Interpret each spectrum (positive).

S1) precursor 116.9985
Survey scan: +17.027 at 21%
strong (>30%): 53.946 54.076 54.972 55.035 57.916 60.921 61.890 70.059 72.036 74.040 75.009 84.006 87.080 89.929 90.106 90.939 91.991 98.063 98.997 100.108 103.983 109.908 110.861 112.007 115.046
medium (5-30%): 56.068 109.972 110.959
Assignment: Unknown. Retention time: 4.5 min. Energy setting: 15.

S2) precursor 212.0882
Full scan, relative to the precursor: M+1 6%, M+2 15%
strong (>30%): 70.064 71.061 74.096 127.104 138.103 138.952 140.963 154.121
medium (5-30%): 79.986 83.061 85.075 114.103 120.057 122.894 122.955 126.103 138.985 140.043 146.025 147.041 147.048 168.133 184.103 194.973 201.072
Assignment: No confident match or formula. Retention time: 4.8 min. Energy setting: 15.

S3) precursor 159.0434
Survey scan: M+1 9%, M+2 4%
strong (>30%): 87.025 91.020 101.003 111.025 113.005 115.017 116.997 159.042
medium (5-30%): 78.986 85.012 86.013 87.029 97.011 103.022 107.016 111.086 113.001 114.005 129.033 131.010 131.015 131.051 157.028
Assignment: Neutral losses: CH2O to 129.033, C3H6 to 116.997, C2H6O to 113.001. Retention time: 4.8 min. Energy setting: 15.

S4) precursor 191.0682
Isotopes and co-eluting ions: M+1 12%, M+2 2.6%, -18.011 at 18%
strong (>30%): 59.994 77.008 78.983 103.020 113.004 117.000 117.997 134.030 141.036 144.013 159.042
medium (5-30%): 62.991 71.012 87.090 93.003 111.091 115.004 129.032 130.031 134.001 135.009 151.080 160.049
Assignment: Neutral losses: CH4O to 159.042. Retention time: 4.5 min. Energy setting: 15.

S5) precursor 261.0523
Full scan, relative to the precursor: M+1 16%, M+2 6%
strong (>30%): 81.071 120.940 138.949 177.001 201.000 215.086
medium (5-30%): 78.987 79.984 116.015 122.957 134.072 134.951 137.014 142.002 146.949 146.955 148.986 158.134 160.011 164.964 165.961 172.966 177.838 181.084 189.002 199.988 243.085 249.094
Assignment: Neutral losses: HPO3 to 181.084. Retention time: 4.8 min. Energy setting: 15.

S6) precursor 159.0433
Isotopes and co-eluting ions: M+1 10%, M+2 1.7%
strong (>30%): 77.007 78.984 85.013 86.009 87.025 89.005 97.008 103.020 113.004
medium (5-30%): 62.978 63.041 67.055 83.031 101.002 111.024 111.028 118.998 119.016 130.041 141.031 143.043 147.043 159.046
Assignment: No annotation. Retention time: 4.6 min. Energy setting: 15.

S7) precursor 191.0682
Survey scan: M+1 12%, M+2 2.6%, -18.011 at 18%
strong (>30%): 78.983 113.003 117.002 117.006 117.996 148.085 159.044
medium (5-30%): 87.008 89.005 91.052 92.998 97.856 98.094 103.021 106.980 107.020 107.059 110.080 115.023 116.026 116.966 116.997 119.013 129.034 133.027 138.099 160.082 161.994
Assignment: No annotation. Retention time: 4.5 min. Energy setting: 15.

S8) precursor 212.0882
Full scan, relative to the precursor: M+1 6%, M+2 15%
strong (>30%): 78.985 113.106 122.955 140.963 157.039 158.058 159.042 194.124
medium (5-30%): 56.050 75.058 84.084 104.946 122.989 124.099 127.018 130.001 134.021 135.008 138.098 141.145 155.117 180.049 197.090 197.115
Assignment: Not annotated. Retention time: 4.8 min. Energy setting: 15.

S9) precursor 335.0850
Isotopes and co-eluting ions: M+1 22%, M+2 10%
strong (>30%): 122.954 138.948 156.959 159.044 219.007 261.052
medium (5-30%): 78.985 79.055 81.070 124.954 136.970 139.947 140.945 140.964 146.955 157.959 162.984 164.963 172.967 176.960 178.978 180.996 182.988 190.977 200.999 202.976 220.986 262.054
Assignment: Unknown. Retention time: 4.8 min. Energy setting: 15.

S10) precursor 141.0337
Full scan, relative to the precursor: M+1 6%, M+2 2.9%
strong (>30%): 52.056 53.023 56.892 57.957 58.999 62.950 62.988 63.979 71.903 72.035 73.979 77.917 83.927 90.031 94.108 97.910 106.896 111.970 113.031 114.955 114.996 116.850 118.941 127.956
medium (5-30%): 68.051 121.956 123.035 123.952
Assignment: Neutral losses: C6H6 to 62.988. Retention time: 4.5 min. Energy setting: 15.

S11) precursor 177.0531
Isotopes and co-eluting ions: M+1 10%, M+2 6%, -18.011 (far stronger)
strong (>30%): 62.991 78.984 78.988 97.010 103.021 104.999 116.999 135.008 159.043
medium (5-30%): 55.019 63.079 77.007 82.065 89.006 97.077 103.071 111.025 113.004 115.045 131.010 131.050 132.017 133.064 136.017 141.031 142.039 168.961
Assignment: Neutral losses: H2O to 159.043, 2 H2O to 141.031, C2H6O to 131.010. Retention time: 4.6 min. Energy setting: 15.

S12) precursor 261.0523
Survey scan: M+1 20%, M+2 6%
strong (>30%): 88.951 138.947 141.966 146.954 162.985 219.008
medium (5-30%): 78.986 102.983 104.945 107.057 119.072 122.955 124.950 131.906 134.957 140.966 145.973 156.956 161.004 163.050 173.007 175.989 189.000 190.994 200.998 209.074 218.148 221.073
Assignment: No confident match or formula. Retention time: 4.6 min. Energy setting: 15.

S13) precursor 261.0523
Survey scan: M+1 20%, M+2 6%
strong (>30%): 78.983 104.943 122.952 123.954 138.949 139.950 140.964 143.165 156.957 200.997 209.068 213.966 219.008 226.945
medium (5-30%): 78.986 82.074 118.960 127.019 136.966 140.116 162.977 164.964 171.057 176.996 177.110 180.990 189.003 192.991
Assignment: Neutral losses: C5H8 to 192.991. Retention time: 4.6 min. Energy setting: 15.

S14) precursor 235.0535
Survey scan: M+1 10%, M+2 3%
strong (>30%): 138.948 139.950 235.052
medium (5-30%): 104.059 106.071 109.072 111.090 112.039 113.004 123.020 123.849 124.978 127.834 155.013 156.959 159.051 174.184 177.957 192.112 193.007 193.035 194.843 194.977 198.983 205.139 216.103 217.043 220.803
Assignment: Neutral losses: H2O to 217.043, C3H6 to 193.007. Retention time: 4.6 min. Energy setting: 15.

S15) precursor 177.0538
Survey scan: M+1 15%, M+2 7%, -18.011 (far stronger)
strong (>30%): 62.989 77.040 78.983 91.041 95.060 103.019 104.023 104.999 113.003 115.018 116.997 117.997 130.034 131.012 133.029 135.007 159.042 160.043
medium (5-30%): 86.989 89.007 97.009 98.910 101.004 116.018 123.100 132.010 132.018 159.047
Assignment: Neutral losses: H2O to 159.042, C3H6 to 135.007, C2H6O to 131.012. Retention time: 4.7 min. Energy setting: 15.

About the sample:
MS platform: Waters SYNAPT G2-S
